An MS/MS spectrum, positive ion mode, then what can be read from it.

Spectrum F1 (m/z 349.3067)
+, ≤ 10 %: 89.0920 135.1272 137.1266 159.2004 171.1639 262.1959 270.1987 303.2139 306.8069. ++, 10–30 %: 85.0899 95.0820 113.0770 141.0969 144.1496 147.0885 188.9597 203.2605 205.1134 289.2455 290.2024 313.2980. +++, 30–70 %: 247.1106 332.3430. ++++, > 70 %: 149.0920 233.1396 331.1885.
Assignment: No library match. Formula: undetermined. Small ions: 149.0920 C5H13N2O3+, 144.1496 C7H18N3+. RT = 398 s

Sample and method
Organism or sample type: Homo sapiens
MS platform: LTQ Orbitrap Velos
Material: cells
Treatment: viral protein orf8 plasmid
Time: 48 h
Strain: HEK293T
Data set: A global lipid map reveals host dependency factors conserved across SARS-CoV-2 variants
